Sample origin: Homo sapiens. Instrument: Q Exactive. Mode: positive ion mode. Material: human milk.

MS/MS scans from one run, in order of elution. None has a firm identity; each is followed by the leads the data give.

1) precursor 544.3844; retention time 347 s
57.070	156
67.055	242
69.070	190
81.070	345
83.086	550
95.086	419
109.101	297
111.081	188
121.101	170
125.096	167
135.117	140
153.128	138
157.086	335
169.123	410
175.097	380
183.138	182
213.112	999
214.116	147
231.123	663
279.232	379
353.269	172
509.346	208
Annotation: Ion C29H54NO8+, likely [M+NH4]+ of C29H50O8; structure open. Confidence 0.79.
Assigned peaks: 57.070 C4H9+; 67.055 C5H7+; 69.070 C5H9+; 81.070 C6H9+; 83.086 C6H11+; 95.086 C7H11+; 109.101 C8H13+; 111.081 C7H11O+; 121.101 C9H13+; 125.096 C8H13O+; 135.117 C10H15+; 153.128 C10H17O+; 157.086 C8H13O3+; 169.123 C10H17O2+; 175.097 C8H15O4+; 183.138 C11H19O2+; 213.112 C11H17O4+; 231.123 C11H19O5+; 279.232 C18H31O2+; 353.269 C21H37O4+

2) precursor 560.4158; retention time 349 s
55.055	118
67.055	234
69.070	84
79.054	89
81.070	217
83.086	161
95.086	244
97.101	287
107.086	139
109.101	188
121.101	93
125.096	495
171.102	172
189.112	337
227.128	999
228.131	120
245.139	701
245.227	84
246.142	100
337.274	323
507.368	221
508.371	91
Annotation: Ion formula probably C30H58NO8+.
Assigned peaks: 55.055 C4H7+; 67.055 C5H7+; 69.070 C5H9+; 79.054 C6H7+; 81.070 C6H9+; 83.086 C6H11+; 95.086 C7H11+; 97.101 C7H13+; 107.086 C8H11+; 109.101 C8H13+; 121.101 C9H13+; 125.096 C8H13O+; 171.102 C9H15O3+; 189.112 C9H17O4+; 227.128 C12H19O4+; 245.139 C12H21O5+; 245.227 C18H29+; 337.274 C21H37O3+; 507.368 C30H51O6+ (loss of 2 H2O + NH3)

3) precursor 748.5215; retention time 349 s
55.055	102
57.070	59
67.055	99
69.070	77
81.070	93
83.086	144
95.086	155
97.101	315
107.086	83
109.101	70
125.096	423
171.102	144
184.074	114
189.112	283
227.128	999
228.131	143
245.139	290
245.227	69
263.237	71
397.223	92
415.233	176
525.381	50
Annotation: Ranked ion formulas (unconfirmed): C39H74NO12+ (score 0.64, explains 87%). Under C39H74NO12+: peaks explained: 415.233 C21H35O8+, 397.223 C21H33O7+, 263.237 C18H31O+, 245.227 C18H29+, 245.139 C12H21O5+, 227.128 C12H19O4+, 189.112 C9H17O4+, 171.102 C9H15O3+, 125.096 C8H13O+, 109.101 C8H13+, 107.086 C8H11+, 97.101 C7H13+, 95.086 C7H11+, 83.086 C6H11+, 81.070 C6H9+, 69.070 C5H9+, 67.055 C5H7+, 57.070 C4H9+, 55.055 C4H7+.

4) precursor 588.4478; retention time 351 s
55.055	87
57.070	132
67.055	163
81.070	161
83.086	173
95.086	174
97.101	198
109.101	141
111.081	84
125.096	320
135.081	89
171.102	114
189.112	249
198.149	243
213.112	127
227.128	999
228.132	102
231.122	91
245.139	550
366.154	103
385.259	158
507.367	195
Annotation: Ion formula probably C32H62NO8+. Confidence 0.51.
Assigned peaks: 55.055 C4H7+; 57.070 C4H9+; 67.055 C5H7+; 81.070 C6H9+; 83.086 C6H11+; 95.086 C7H11+; 97.101 C7H13+; 109.101 C8H13+; 111.081 C7H11O+; 125.096 C8H13O+; 135.081 C9H11O+; 171.102 C9H15O3+; 189.112 C9H17O4+; 198.149 C11H20NO2+; 213.112 C11H17O4+; 227.128 C12H19O4+; 231.122 C11H19O5+; 245.139 C12H21O5+; 385.259 C21H37O6+; 507.367 C30H51O6+ (loss of C2H11NO2)

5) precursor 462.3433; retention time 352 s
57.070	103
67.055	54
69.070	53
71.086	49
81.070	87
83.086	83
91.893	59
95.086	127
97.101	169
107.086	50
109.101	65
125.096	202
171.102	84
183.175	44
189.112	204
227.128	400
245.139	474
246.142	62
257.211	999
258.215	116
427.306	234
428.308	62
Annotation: Ion formula probably C24H48NO7+.
Assigned peaks: 57.070 C4H9+; 67.055 C5H7+; 69.070 C5H9+; 71.086 C5H11+; 81.070 C6H9+; 83.086 C6H11+; 95.086 C7H11+; 97.101 C7H13+; 107.086 C8H11+; 109.101 C8H13+; 125.096 C8H13O+; 171.102 C9H15O3+; 183.175 C12H23O+; 189.112 C9H17O4+; 227.128 C12H19O4+; 245.139 C12H21O5+; 257.211 C15H29O3+; 427.306 C24H43O6+ (loss of H2O + NH3)

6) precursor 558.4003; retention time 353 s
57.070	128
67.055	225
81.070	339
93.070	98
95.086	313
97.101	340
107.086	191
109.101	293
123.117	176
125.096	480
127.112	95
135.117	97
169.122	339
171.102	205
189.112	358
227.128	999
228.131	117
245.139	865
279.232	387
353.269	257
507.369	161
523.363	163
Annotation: Ion C30H56NO8+, likely [M+NH4]+ of C30H52O8; structure open. Confidence 0.73.
Assigned peaks: 57.070 C4H9+; 67.055 C5H7+; 81.070 C6H9+; 93.070 C7H9+; 95.086 C7H11+; 97.101 C7H13+; 107.086 C8H11+; 109.101 C8H13+; 123.117 C9H15+; 125.096 C8H13O+; 127.112 C8H15O+; 135.117 C10H15+; 169.122 C10H17O2+; 171.102 C9H15O3+; 189.112 C9H17O4+; 227.128 C12H19O4+; 245.139 C12H21O5+; 279.232 C18H31O2+; 353.269 C21H37O4+; 523.363 C30H51O7+ (loss of H2O + NH3)

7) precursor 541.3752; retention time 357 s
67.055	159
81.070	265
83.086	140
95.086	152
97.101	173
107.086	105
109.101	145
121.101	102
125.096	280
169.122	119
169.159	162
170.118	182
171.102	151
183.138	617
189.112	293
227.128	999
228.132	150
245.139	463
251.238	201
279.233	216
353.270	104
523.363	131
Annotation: Ion formula probably C30H53O8+. Confidence 0.56.
Assigned peaks: 67.055 C5H7+; 81.070 C6H9+; 83.086 C6H11+; 95.086 C7H11+; 97.101 C7H13+; 107.086 C8H11+; 109.101 C8H13+; 121.101 C9H13+; 125.096 C8H13O+; 169.122 C10H17O2+; 169.159 C11H21O+; 171.102 C9H15O3+; 183.138 C11H19O2+; 189.112 C9H17O4+; 227.128 C12H19O4+; 245.139 C12H21O5+; 251.238 C17H31O+; 279.233 C18H31O2+; 353.270 C21H37O4+; 523.363 C30H51O7+ (loss of H2O)

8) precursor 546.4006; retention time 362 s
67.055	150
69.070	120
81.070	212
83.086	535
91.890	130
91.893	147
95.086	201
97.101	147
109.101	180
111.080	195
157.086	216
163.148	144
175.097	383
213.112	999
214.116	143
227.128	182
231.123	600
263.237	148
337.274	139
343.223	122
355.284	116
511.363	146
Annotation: Ion formula probably C29H56NO8+.
Assigned peaks: 67.055 C5H7+; 69.070 C5H9+; 81.070 C6H9+; 83.086 C6H11+; 95.086 C7H11+; 97.101 C7H13+; 109.101 C8H13+; 111.080 C7H11O+; 157.086 C8H13O3+; 163.148 C12H19+; 175.097 C8H15O4+; 213.112 C11H17O4+; 227.128 C12H19O4+; 231.123 C11H19O5+; 263.237 C18H31O+; 337.274 C21H37O3+; 355.284 C21H39O4+; 511.363 C29H51O7+ (loss of H2O + NH3)

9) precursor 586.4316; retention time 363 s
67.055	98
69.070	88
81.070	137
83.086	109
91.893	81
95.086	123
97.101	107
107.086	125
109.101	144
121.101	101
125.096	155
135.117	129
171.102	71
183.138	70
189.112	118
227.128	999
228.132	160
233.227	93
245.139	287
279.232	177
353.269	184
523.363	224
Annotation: Ion formula probably C32H60NO8+. Confidence 0.59.
Assigned peaks: 67.055 C5H7+; 69.070 C5H9+; 81.070 C6H9+; 83.086 C6H11+; 95.086 C7H11+; 97.101 C7H13+; 107.086 C8H11+; 109.101 C8H13+; 121.101 C9H13+; 125.096 C8H13O+; 135.117 C10H15+; 171.102 C9H15O3+; 183.138 C11H19O2+; 189.112 C9H17O4+; 227.128 C12H19O4+; 233.227 C17H29+; 245.139 C12H21O5+; 279.232 C18H31O2+; 353.269 C21H37O4+; 523.363 C30H51O7+ (loss of C2H9NO)

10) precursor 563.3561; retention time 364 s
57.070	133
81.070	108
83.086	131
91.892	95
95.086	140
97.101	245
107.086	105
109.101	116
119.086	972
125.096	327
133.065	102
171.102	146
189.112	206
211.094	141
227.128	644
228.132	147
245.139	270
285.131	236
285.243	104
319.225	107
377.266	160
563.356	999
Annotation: Ion formula probably C30H52NaO8+.
Assigned peaks: 57.070 C4H9+; 81.070 C6H9+; 83.086 C6H11+; 95.086 C7H11+; 97.101 C7H13+; 107.086 C8H11+; 109.101 C8H13+; 119.086 C9H11+; 125.096 C8H13O+; 133.065 C9H9O+; 171.102 C9H15O3+; 189.112 C9H17O4+; 211.094 C9H16NaO4+; 227.128 C12H19O4+; 245.139 C12H21O5+; 285.131 C12H22NaO6+; 285.243 C17H33O3+; 319.225 C18H32NaO3+; 377.266 C21H38NaO4+; 563.356 C30H52NaO8+ precursor

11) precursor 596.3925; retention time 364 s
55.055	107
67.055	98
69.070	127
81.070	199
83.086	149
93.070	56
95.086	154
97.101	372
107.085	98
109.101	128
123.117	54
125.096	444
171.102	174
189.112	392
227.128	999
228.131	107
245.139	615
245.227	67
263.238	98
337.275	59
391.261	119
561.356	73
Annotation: Ranked ion formulas (unconfirmed): C29H59NO9P+ (score 0.58, explains 96%); C34H53F3NO4+ (score 0.16, explains 100%). The first would be C29H58NO9P as [M+H]+. Under C29H59NO9P+: fragments: 561.356 C29H54O8P+, 391.261 C20H40O5P+, 337.275 C21H37O3+, 263.238 C18H31O+, 245.227 C18H29+, 245.139 C12H21O5+, 227.128 C12H19O4+, 189.112 C9H17O4+, 171.102 C9H15O3+, 125.096 C8H13O+, 123.117 C9H15+, 109.101 C8H13+, 107.085 C8H11+, 97.101 C7H13+, 95.086 C7H11+, 93.070 C7H9+, 83.086 C6H11+, 81.070 C6H9+, 69.070 C5H9+, 67.055 C5H7+, 55.055 C4H7+.

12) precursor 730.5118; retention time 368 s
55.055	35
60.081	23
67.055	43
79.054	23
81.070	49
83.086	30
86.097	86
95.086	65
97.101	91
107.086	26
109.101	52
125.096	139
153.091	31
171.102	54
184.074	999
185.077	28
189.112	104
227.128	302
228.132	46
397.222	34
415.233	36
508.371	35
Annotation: Small ions: 171.102 C9H15O3+, 125.096 C8H13O+, 109.101 C8H13+, 97.101 C7H13+, 95.086 C7H11+, 86.097 C5H12N+.

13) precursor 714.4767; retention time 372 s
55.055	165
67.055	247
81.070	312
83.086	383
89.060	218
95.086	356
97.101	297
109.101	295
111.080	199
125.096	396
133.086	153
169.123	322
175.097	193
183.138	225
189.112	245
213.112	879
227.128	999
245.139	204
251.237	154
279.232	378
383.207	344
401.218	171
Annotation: Ion formula probably C38H68NO11+. Confidence 0.55.
Assigned peaks: 55.055 C4H7+; 67.055 C5H7+; 81.070 C6H9+; 83.086 C6H11+; 95.086 C7H11+; 97.101 C7H13+; 109.101 C8H13+; 111.080 C7H11O+; 125.096 C8H13O+; 169.123 C10H17O2+; 175.097 C8H15O4+; 183.138 C11H19O2+; 189.112 C9H17O4+; 213.112 C11H17O4+; 227.128 C12H19O4+; 245.139 C12H21O5+; 251.237 C17H31O+; 279.232 C18H31O2+; 383.207 C20H31O7+; 401.218 C20H33O8+

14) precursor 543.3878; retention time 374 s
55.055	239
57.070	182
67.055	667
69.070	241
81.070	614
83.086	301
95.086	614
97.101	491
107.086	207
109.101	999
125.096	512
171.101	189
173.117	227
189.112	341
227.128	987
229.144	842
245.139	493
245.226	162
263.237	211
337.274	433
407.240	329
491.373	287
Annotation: Ion C30H55O8+, likely [M+H]+ of C30H54O8; structure open. This scan alone may not settle the call. Confidence 0.80.
Assigned peaks: 55.055 C4H7+; 57.070 C4H9+; 67.055 C5H7+; 69.070 C5H9+; 81.070 C6H9+; 83.086 C6H11+; 95.086 C7H11+; 97.101 C7H13+; 107.086 C8H11+; 109.101 C8H13+; 125.096 C8H13O+; 171.101 C9H15O3+; 173.117 C9H17O3+; 189.112 C9H17O4+; 227.128 C12H19O4+; 229.144 C12H21O4+; 245.139 C12H21O5+; 245.226 C18H29+; 263.237 C18H31O+; 337.274 C21H37O3+

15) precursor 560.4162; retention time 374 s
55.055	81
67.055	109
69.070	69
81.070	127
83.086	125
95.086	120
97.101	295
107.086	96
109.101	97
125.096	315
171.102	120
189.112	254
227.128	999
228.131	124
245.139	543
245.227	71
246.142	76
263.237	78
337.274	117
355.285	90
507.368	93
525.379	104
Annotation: Ion formula probably C30H58NO8+.
Assigned peaks: 55.055 C4H7+; 67.055 C5H7+; 69.070 C5H9+; 81.070 C6H9+; 83.086 C6H11+; 95.086 C7H11+; 97.101 C7H13+; 107.086 C8H11+; 109.101 C8H13+; 125.096 C8H13O+; 171.102 C9H15O3+; 189.112 C9H17O4+; 227.128 C12H19O4+; 245.139 C12H21O5+; 245.227 C18H29+; 263.237 C18H31O+; 337.274 C21H37O3+; 355.285 C21H39O4+; 507.368 C30H51O6+ (loss of 2 H2O + NH3); 525.379 C30H53O7+ (loss of H2O + NH3)

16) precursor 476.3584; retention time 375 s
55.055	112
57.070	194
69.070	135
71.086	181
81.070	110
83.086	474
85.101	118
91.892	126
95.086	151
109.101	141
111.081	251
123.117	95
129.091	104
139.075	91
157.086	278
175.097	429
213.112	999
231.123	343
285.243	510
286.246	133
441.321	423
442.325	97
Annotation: Ion formula probably C25H50NO7+.
Assigned peaks: 55.055 C4H7+; 57.070 C4H9+; 69.070 C5H9+; 71.086 C5H11+; 81.070 C6H9+; 83.086 C6H11+; 85.101 C6H13+; 95.086 C7H11+; 109.101 C8H13+; 111.081 C7H11O+; 123.117 C9H15+; 129.091 C7H13O2+; 139.075 C8H11O2+; 157.086 C8H13O3+; 175.097 C8H15O4+; 213.112 C11H17O4+; 231.123 C11H19O5+; 285.243 C17H33O3+; 441.321 C25H45O6+ (loss of H2O + NH3)

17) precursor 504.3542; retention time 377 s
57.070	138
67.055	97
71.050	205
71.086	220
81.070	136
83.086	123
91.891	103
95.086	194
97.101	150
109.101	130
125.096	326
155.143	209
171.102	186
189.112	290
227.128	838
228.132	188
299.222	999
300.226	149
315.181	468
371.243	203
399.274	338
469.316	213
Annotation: Ion formula probably C26H50NO8+.
Assigned peaks: 57.070 C4H9+; 67.055 C5H7+; 71.050 C4H7O+; 71.086 C5H11+; 81.070 C6H9+; 83.086 C6H11+; 95.086 C7H11+; 97.101 C7H13+; 109.101 C8H13+; 125.096 C8H13O+; 155.143 C10H19O+; 171.102 C9H15O3+; 189.112 C9H17O4+; 227.128 C12H19O4+; 299.222 C17H31O4+; 315.181 C16H27O6+; 371.243 C20H35O6+; 399.274 C22H39O6+; 469.316 C26H45O7+ (loss of H2O + NH3)

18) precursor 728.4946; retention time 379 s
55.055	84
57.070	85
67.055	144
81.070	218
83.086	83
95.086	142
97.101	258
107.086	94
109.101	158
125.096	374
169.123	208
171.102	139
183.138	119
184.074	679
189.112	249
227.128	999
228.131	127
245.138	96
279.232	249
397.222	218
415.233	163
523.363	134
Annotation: Small ions: 171.102 C9H15O3+, 169.123 C10H17O2+, 125.096 C8H13O+, 109.101 C8H13+, 107.086 C8H11+, 97.101 C7H13+, 95.086 C7H11+, 83.086 C6H11+, 81.070 C6H9+, 67.055 C5H7+.

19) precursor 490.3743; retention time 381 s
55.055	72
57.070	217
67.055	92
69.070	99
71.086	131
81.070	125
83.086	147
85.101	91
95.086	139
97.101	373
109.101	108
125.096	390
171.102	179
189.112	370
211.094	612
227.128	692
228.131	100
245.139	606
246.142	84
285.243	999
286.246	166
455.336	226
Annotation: Ion formula probably C26H52NO7+.
Assigned peaks: 55.055 C4H7+; 57.070 C4H9+; 67.055 C5H7+; 69.070 C5H9+; 71.086 C5H11+; 81.070 C6H9+; 83.086 C6H11+; 85.101 C6H13+; 95.086 C7H11+; 97.101 C7H13+; 109.101 C8H13+; 125.096 C8H13O+; 171.102 C9H15O3+; 189.112 C9H17O4+; 227.128 C12H19O4+; 245.139 C12H21O5+; 285.243 C17H33O3+; 455.336 C26H47O6+ (loss of H2O + NH3)

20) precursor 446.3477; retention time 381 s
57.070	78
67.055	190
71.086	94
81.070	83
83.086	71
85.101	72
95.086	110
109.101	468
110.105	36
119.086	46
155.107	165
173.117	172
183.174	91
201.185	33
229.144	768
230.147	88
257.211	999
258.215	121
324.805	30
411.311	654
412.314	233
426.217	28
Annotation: Ion formula probably C24H48NO6+.
Assigned peaks: 57.070 C4H9+; 67.055 C5H7+; 71.086 C5H11+; 81.070 C6H9+; 83.086 C6H11+; 85.101 C6H13+; 95.086 C7H11+; 109.101 C8H13+; 119.086 C9H11+; 155.107 C9H15O2+; 173.117 C9H17O3+; 183.174 C12H23O+; 229.144 C12H21O4+; 257.211 C15H29O3+; 411.311 C24H43O5+ (loss of H2O + NH3)

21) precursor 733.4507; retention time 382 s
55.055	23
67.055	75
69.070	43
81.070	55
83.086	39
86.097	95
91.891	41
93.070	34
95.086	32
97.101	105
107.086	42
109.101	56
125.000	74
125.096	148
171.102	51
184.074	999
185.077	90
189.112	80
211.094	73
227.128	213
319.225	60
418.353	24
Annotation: Small ions: 171.102 C9H15O3+, 125.096 C8H13O+, 109.101 C8H13+, 97.101 C7H13+, 86.097 C5H12N+, 81.070 C6H9+, 67.055 C5H7+.

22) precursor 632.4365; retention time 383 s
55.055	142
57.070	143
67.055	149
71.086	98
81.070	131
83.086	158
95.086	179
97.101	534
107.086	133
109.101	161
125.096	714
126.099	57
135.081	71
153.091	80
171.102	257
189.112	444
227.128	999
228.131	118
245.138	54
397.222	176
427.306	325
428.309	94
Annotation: Ion formula probably C33H62NO10+.
Assigned peaks: 55.055 C4H7+; 57.070 C4H9+; 67.055 C5H7+; 71.086 C5H11+; 81.070 C6H9+; 83.086 C6H11+; 95.086 C7H11+; 97.101 C7H13+; 107.086 C8H11+; 109.101 C8H13+; 125.096 C8H13O+; 135.081 C9H11O+; 153.091 C9H13O2+; 171.102 C9H15O3+; 189.112 C9H17O4+; 227.128 C12H19O4+; 245.138 C12H21O5+; 427.306 C24H43O6+
